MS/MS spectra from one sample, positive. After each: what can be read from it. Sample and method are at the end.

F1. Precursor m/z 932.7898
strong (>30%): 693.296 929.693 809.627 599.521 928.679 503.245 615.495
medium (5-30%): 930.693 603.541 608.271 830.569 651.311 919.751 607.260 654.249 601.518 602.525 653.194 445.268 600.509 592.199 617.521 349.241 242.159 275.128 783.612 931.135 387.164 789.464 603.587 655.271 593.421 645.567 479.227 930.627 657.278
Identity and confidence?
Best ion formula, uncertain: C57H106NO8+. This spectrum alone may not be enough to confirm it. Much of the strong signal is not assigned to this ion. Observed at 701 s.

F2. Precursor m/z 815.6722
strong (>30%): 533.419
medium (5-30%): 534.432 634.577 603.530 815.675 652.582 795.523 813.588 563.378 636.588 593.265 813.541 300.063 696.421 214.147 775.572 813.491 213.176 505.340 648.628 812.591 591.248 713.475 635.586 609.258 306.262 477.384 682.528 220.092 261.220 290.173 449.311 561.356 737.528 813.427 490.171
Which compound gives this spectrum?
Best ion formula, uncertain: C51H91O7+. This scan alone may not settle the call. Observed at 594 s.
Peaks:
  815.675 = C51H91O7+ (precursor)
  533.419 = C33H57O5+

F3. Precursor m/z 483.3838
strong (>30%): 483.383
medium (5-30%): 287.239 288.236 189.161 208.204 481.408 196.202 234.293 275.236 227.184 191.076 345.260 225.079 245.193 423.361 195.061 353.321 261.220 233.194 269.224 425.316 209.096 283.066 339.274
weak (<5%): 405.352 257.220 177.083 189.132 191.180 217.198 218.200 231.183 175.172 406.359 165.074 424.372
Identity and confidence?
The ion is C32H51O3+. This scan alone may not settle the call. Observed at 585 s.

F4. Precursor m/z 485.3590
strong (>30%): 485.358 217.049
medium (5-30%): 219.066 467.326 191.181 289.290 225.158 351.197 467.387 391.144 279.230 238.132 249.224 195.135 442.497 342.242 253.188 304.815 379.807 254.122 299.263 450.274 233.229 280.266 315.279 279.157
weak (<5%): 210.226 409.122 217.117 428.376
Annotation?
The ion is C29H50NaO4+. This ion alone may not settle the call. Observed at 596 s.

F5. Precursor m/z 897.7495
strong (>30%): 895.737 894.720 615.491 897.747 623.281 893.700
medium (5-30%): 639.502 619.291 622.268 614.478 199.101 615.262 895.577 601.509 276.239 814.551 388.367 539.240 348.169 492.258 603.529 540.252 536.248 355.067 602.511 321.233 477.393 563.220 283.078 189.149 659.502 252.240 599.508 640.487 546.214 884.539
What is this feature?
The ion is C55H102NaO7+. This ion alone may not settle the call. Observed at 652 s.

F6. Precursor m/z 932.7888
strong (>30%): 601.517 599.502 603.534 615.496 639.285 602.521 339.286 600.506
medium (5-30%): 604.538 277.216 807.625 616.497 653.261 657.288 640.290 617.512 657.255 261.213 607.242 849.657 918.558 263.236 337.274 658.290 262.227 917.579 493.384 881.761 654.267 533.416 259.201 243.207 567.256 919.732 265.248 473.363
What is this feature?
Best ion formula, uncertain: C57H106NO8+. Observed at 604 s.
Peaks:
  617.512 = C39H69O5+
  615.496 = C39H67O5+
  603.534 = C39H71O4+
  601.517 = C39H69O4+
  599.502 = C39H67O4+
  493.384 = C37H49+
  473.363 = C30H49O4+
  337.274 = C21H37O3+
  277.216 = C18H29O2+
  263.236 = C18H31O+

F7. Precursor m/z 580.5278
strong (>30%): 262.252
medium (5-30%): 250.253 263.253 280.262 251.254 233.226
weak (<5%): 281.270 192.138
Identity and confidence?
Best ion formula, uncertain: C36H70NO4+. This scan alone may not settle the call. Observed at 640 s.
Peaks:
  262.252 = C18H32N+
  250.253 = C17H32N+
  233.226 = C17H29+

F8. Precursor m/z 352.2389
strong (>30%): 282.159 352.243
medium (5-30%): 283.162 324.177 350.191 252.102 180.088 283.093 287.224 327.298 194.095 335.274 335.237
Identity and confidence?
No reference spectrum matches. Formula candidates: C22H30N3O+ (33% of fragment height). Observed at 584 s.

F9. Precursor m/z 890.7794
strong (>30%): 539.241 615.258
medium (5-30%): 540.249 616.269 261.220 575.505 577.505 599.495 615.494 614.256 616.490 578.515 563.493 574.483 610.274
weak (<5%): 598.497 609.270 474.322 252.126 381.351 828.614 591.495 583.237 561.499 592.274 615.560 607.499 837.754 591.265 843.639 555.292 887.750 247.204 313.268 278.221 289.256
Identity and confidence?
The ion is C55H104NO7+. This scan alone may not settle the call. Much of the strong signal is not assigned to this ion. Observed at 664 s.

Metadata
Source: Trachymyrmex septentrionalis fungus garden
Instrument: maXis
Run details: method: C18 reversed phase, ESI, maXis Q-TOF; extract: dichloromethane/methanol; material: fungus garden
Title: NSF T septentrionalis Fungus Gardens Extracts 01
